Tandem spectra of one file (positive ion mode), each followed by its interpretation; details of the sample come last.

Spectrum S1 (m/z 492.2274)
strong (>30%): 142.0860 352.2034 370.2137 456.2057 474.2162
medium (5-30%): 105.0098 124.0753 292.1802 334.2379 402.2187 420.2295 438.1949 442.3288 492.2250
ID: Losses from the precursor: H2O to 474.2162, 2 H2O to 456.2057, 3 H2O to 438.1949. By mass alone: 142.0860 C7H12NO2+, 124.0753 C7H10NO+. Elutes at 9.4 min.

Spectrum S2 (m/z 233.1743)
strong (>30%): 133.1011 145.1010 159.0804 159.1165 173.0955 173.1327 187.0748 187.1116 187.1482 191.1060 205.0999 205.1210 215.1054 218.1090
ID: Not annotated. Elutes at 9.4 min.

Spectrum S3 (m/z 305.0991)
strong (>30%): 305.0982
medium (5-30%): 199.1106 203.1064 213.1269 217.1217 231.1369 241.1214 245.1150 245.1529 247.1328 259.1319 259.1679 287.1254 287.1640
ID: Ion formula probably C14H18NaO6+. A better scan would help confirm this. Elutes at 9.4 min.

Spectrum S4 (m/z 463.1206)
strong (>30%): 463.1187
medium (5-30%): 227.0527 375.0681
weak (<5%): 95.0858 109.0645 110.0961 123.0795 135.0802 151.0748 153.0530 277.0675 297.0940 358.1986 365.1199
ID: Ion formula probably C20H24NaO11+. Elutes at 9.7 min.
Annotated peaks: m/z 463.1187 precursor; m/z 375.0681 C16H16NaO9+ (loss of C4H8O2); m/z 365.1199 C16H22NaO8+ (loss of C4H2O3); m/z 297.0940 C12H18NaO7+; m/z 277.0675 C12H14NaO6+; m/z 227.0527 C8H12NaO6+; m/z 151.0748 C9H11O2+; m/z 135.0802 C9H11O+; m/z 123.0795 C8H11O+; m/z 109.0645 C7H9O+; m/z 95.0858 C7H11+

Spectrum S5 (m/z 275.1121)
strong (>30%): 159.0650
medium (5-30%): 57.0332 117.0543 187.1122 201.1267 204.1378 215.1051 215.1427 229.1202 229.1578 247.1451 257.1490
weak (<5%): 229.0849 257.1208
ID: Ion formula probably C12H19O7+. Elutes at 9.7 min.
Annotated peaks: m/z 159.0650 C7H11O4+; m/z 117.0543 C5H9O3+; m/z 57.0332 C3H5O+
Chance of each structure for C12H18O7 [M+H]+: 2,3-diacetyloxypropyl 4-oxopentanoate, CC(=O)CCC(=O)OCC(COC(C)=O)OC(C)=O (0.09); CC(=O)CCC(=O)OC(COC(C)=O)COC(C)=O (in silico) (0.08); not listed (0.83)

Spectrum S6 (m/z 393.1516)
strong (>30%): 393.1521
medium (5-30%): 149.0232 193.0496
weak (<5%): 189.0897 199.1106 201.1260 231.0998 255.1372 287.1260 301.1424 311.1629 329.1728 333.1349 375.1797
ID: Ion formula probably C18H26NaO8+. Elutes at 9.9 min.
Annotated peaks: m/z 393.1521 precursor; m/z 301.1424 C18H21O4+ (loss of H5NaO4); m/z 255.1372 C17H19O2+; m/z 199.1106 C14H15O+; m/z 193.0496 C10H9O4+; m/z 149.0232 C8H5O3+

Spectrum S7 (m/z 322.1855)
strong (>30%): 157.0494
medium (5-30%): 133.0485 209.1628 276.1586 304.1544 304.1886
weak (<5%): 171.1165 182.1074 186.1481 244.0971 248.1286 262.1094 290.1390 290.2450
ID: Ion formula probably C14H28NO7+. Elutes at 10.2 min.
Annotated peaks: m/z 186.1481 C10H20NO2+; m/z 157.0494 C7H9O4+; m/z 133.0485 C5H9O4+

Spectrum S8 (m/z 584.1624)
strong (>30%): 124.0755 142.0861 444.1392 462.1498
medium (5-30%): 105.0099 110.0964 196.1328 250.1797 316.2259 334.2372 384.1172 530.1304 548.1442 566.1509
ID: Losses from the precursor: H2O to 566.1509. By mass alone: 142.0861 C7H12NO2+, 124.0755 C7H10NO+, 110.0964 C7H12N+. Elutes at 10.5 min.

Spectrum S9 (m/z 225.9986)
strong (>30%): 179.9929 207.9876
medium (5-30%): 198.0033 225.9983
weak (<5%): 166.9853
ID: [M+H]+ of C9H7NO2S2, probably 2-(1,3-benzothiazol-2-ylsulfanyl)acetic acid, O=C(O)CSc1nc2ccccc2s1. Elutes at 10.7 min.
Annotated peaks: m/z 225.9983 precursor; m/z 207.9876 C9H6NOS2+ (loss of H2O); m/z 198.0033 C8H8NOS2+ (loss of CO); m/z 179.9929 C8H6NS2+ (loss of CH2O2)
Chance of each structure for C9H7NO2S2 [M+H]+: 2-(1,3-benzothiazol-2-ylsulfanyl)acetic acid, O=C(O)CSc1nc2ccccc2s1 (0.79); not listed (0.21)

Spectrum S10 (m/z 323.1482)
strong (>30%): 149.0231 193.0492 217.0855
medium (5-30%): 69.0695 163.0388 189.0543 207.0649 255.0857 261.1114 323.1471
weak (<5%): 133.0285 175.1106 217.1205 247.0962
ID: Likely formula C17H22O6 ([M+H]+, ion C17H23O6+). Elutes at 10.8 min.
Annotated peaks: m/z 323.1471 precursor; m/z 261.1114 C15H17O4+ (loss of C2H6O2); m/z 255.0857 C12H15O6+ (loss of C5H8); m/z 217.0855 C13H13O3+; m/z 207.0649 C11H11O4+; m/z 193.0492 C10H9O4+; m/z 189.0543 C11H9O3+; m/z 163.0388 C9H7O3+; m/z 149.0231 C8H5O3+; m/z 69.0695 C5H9+

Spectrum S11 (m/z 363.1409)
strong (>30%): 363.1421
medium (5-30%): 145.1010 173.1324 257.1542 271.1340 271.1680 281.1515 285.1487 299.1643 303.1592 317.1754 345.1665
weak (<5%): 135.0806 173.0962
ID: Ion formula probably C17H24NaO7+. Elutes at 10.8 min.
Annotated peaks: m/z 363.1421 precursor; m/z 173.1324 C13H17+; m/z 173.0962 C12H13O+; m/z 145.1010 C11H13+; m/z 135.0806 C9H11O+
Chance of each structure for C17H24O7 [M+Na]+: CC(=O)OCC12CC(O)C(C)=CC1OC1C(O)C(O)C2(C)C12CO2 (0.05); NT 2 Toxin, CC(=O)OC1C(O)C2OC3C=C(C)C(O)CC3(CO)C1(C)C21CO1 (0.04); 8-acetoxy T-2 tetraol, CC(=O)OC1CC2(CO)C(C=C1C)OC1C(O)C(O)C2(C)C12CO2 (0.03); not listed (0.88)

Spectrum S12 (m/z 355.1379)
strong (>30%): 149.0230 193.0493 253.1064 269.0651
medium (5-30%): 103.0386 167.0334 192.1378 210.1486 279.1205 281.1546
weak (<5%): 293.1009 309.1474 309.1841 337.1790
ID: Likely formula C17H22O8 ([M+H]+, ion C17H23O8+). Elutes at 11.0 min.
Annotated peaks: m/z 293.1009 C15H17O6+ (loss of C2H6O2); m/z 269.0651 C12H13O7+ (loss of C5H10O); m/z 253.1064 C13H17O5+; m/z 193.0493 C10H9O4+; m/z 167.0334 C8H7O4+; m/z 149.0230 C8H5O3+; m/z 103.0386 C4H7O3+

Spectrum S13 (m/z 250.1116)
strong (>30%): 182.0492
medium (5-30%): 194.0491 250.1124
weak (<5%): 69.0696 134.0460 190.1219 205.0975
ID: [M+H]+ of C11H15N5S, probably N-(3-methylbut-2-enyl)-2-methylsulfanyl-7H-purin-6-amine, CSc1nc(NCC=C(C)C)c2[nH]cnc2n1. Elutes at 11.0 min.
Annotated peaks: m/z 250.1124 precursor; m/z 194.0491 C7H8N5S+ (*CNc1nc(SC)nc2nc[nH]c12); m/z 182.0492 C6H8N5S+ (*Nc1nc(SC)nc2nc[nH]c12); m/z 69.0696 C5H9+ (*CC=C(C)C)
Chance of each structure for C11H15N5S [M+H]+: N-(3-methylbut-2-enyl)-2-methylsulfanyl-7H-purin-6-amine, CSc1nc(NCC=C(C)C)c2[nH]cnc2n1 (0.75); not listed (0.25)

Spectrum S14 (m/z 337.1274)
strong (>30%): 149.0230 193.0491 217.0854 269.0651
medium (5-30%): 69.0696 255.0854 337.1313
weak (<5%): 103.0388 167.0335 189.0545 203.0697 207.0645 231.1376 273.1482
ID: Likely formula C17H20O7 ([M+H]+, ion C17H21O7+). Elutes at 11.1 min.
Annotated peaks: m/z 337.1313 precursor; m/z 269.0651 C12H13O7+ (loss of C5H8); m/z 255.0854 C12H15O6+ (loss of C5H6O); m/z 217.0854 C13H13O3+; m/z 193.0491 C10H9O4+; m/z 149.0230 C8H5O3+; m/z 69.0696 C5H9+

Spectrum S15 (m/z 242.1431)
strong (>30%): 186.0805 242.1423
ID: [M+H]+ of C10H19N5S, probably Terbutryn, CCNc1nc(NC(C)(C)C)nc(SC)n1. A better scan would help confirm this. Elutes at 11.1 min.
Annotated peaks: m/z 242.1423 precursor; m/z 186.0805 C6H12N5S+ (*Nc1nc(NCC)nc(SC)n1)
Chance of each structure for C10H19N5S [M+H]+: Terbutryn, CCNc1nc(NC(C)(C)C)nc(SC)n1 (0.90); not listed (0.10)

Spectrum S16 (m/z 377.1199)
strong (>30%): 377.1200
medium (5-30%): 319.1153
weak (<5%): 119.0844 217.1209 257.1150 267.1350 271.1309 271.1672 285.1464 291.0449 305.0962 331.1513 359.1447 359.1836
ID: Likely formula C17H22O8 ([M+Na]+, ion C17H22NaO8+). Elutes at 11.2 min.

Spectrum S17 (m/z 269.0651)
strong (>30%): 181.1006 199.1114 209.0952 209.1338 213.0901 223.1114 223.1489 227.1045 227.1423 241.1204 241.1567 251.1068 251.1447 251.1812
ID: Ion formula probably C12H13O7+. A better scan would help confirm this. Elutes at 11.2 min.

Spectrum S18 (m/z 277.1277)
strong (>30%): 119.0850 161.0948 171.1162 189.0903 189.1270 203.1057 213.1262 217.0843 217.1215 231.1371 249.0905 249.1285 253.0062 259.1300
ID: Ion formula probably C12H21O7+. The call may need more than this one scan. Elutes at 11.2 min.

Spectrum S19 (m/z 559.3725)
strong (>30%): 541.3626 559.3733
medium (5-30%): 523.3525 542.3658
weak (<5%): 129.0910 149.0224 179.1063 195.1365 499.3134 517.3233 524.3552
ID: Ion formula probably C32H51N2O6+. Elutes at 11.3 min.
Annotated peaks: m/z 559.3733 precursor; m/z 541.3626 C32H49N2O5+ (loss of H2O); m/z 523.3525 C32H47N2O4+ (loss of 2 H2O)
Chance of each structure for C32H50N2O6 [M+H]+: CC1CC(C)CC(C)C(O)C(C#N)=CC=CCC(C2CCCC2C(=O)N2CCOCC2)OC(=O)CC(O)C(C)C1 (0.12); CC1(C)CC(C(CC(=O)O)NC(=O)CON=C2C=C3CCC4C(CCC5(C)C4CCC5(C)O)C3(C)CC2)CCO1 (0.04); not listed (0.84)

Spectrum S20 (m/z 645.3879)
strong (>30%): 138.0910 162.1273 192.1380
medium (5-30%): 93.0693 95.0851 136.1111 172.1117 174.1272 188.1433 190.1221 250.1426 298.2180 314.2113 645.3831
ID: By mass alone: 174.1272 C12H16N+, 172.1117 C12H14N+, 162.1273 C11H16N+, 138.0910 C8H12NO+, 95.0851 C7H11+, 93.0693 C7H9+. Elutes at 11.4 min.

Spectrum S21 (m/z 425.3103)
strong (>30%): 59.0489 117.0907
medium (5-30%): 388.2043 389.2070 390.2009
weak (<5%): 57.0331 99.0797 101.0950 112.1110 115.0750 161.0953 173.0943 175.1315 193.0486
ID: [M+H]+ of C21H44O8, probably PPG (7), CC(O)COC(C)COC(C)COC(C)COC(C)COC(C)COC(C)CO. Likely class: Organooxygen compounds. Elutes at 11.4 min.
Annotated peaks: m/z 117.0907 C6H13O2+; m/z 115.0750 C6H11O2+; m/z 59.0489 C3H7O+; m/z 57.0331 C3H5O+
Chance of each structure for C21H44O8 [M+H]+: PPG (7), CC(O)COC(C)COC(C)COC(C)COC(C)COC(C)COC(C)CO (0.86); not listed (0.14)

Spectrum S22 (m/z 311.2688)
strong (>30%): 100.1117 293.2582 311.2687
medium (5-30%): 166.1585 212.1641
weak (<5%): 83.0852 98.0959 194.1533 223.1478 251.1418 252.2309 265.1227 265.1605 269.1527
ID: Tentatively 1,8-diazacycloicosane-9,20-dione, O=C1CCCCCCCCCCC(=O)NCCCCCCN1 (C18H34N2O2, [M+H]+). Elutes at 11.4 min.
Annotated peaks: m/z 311.2687 precursor; m/z 293.2582 C18H33N2O+ (loss of H2O); m/z 212.1641 C12H22NO2+ (loss of C6H13N); m/z 166.1585 C11H20N+; m/z 100.1117 C6H14N+
Chance of each structure for C18H34N2O2 [M+H]+: 1,8-diazacycloicosane-9,20-dione, O=C1CCCCCCCCCCC(=O)NCCCCCCN1 (0.52); not listed (0.48)

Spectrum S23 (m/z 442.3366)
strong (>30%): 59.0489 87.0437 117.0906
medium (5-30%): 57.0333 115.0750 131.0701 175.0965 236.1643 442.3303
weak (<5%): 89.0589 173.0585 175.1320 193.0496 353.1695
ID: Tentatively PPG (7), CC(O)COC(C)COC(C)COC(C)COC(C)COC(C)COC(C)CO (C21H44O8, [M+NH4]+). Likely class: Organooxygen compounds. Elutes at 11.5 min.
Annotated peaks: m/z 236.1643 C14H22NO2+; m/z 175.1320 C9H19O3+; m/z 175.0965 C8H15O4+; m/z 131.0701 C6H11O3+; m/z 117.0906 C6H13O2+; m/z 115.0750 C6H11O2+; m/z 89.0589 C4H9O2+; m/z 87.0437 C4H7O2+; m/z 59.0489 C3H7O+; m/z 57.0333 C3H5O+
Chance of each structure for C21H44O8 [M+NH4]+: PPG (7), CC(O)COC(C)COC(C)COC(C)COC(C)COC(C)COC(C)CO (0.67); OCCCOCCCOCCCOCCCOCCCOCCCOCCCO (0.03); not listed (0.30)

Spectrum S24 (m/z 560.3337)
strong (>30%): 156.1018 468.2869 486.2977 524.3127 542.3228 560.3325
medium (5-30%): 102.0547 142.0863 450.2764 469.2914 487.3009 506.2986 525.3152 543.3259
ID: Losses from the precursor: H2O to 542.3228, 2 H2O to 524.3127. By mass alone: 156.1018 C8H14NO2+, 142.0863 C7H12NO2+, 102.0547 C4H8NO2+. Candidate ion formulas, none certain: C33H47NNaO5+ 0.11. Elutes at 11.6 min.

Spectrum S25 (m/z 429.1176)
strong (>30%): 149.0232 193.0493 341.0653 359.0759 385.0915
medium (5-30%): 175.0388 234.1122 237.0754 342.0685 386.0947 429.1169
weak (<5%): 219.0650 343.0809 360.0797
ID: Likely formula C22H20O9 ([M+H]+, ion C22H21O9+). Elutes at 11.7 min.
Annotated peaks: m/z 429.1169 precursor; m/z 385.0915 C20H17O8+ (loss of C2H4O); m/z 359.0759 C18H15O8+ (loss of C4H6O); m/z 341.0653 C18H13O7+ (loss of C4H8O2); m/z 237.0754 C12H13O5+; m/z 219.0650 C12H11O4+; m/z 193.0493 C10H9O4+; m/z 175.0388 C10H7O3+; m/z 149.0232 C8H5O3+
Chance of each structure for C22H20O9 [M+H]+: O=C1OCCOCCOC(=O)c2cccc(c2)C(=O)OCCOC(=O)c2cccc1c2 (0.27); O=C1OCCOCCOC(=O)c2ccc(cc2)C(=O)OCCOC(=O)c2ccc1cc2 (0.27); not listed (0.46)

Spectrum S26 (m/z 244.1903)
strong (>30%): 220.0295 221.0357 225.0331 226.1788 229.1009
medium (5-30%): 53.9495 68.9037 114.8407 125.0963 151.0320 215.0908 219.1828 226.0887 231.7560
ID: Ion formula probably C13H26NO3+. Elutes at 11.8 min.

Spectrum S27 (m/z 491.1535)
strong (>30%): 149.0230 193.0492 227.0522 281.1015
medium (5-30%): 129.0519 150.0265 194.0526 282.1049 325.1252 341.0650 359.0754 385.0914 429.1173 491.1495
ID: Ion formula C24H27O11+; adduct and structure open. Likely class: Carboxylic acids and derivatives. A better scan would help confirm this. Elutes at 11.9 min.
Annotated peaks: m/z 491.1495 precursor; m/z 429.1173 C22H21O9+ (loss of C2H6O2); m/z 385.0914 C20H17O8+; m/z 359.0754 C18H15O8+; m/z 341.0650 C18H13O7+; m/z 281.1015 C14H17O6+; m/z 193.0492 C10H9O4+; m/z 149.0230 C8H5O3+

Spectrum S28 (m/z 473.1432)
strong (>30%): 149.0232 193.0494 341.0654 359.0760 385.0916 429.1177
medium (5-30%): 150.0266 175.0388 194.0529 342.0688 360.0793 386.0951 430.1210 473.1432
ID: [M+H]+ of C24H24O10; a weak lead is O=C1OCCOCCOC(=O)c2cccc(c2)C(=O)OCCOCCOC(=O)c2cccc1c2 or something close to it. Elutes at 11.9 min.
Annotated peaks: m/z 473.1432 precursor; m/z 429.1177 C22H21O9+ (loss of C2H4O); m/z 385.0916 C20H17O8+ (loss of C4H8O2); m/z 359.0760 C18H15O8+; m/z 341.0654 C18H13O7+; m/z 193.0494 C10H9O4+; m/z 175.0388 C10H7O3+; m/z 149.0232 C8H5O3+
Chance of each structure for C24H24O10 [M+H]+: O=C1OCCOCCOC(=O)c2ccc(cc2)C(=O)OCCOCCOC(=O)c2ccc1cc2 (0.30); O=C1OCCOCCOC(=O)c2cccc(c2)C(=O)OCCOCCOC(=O)c2cccc1c2 (0.10); O=C1OCCOCCOC(=O)c2ccccc2C(=O)OCCOCCOC(=O)c2ccccc21 (0.05); not listed (0.55)

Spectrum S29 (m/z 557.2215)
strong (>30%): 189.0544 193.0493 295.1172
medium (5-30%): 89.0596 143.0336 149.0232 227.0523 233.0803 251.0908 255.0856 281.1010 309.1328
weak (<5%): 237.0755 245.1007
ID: Ion formula probably C26H37O13+. This ion alone may not settle the call. Elutes at 12.1 min.
Annotated peaks: m/z 309.1328 C16H21O6+; m/z 295.1172 C15H19O6+; m/z 281.1010 C14H17O6+; m/z 255.0856 C12H15O6+; m/z 251.0908 C13H15O5+; m/z 233.0803 C13H13O4+; m/z 193.0493 C10H9O4+; m/z 189.0544 C11H9O3+; m/z 149.0232 C8H5O3+; m/z 143.0336 C6H7O4+; m/z 89.0596 C4H9O2+

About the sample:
Source given for the study: environmental samples
MS platform: Q Exactive
Preparation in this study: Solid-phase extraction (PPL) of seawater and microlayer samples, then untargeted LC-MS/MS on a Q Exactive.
Sample: material: dissolved organic matter; extract: solid-phase extraction (PPL); setting: seaspray mesocosm
Title: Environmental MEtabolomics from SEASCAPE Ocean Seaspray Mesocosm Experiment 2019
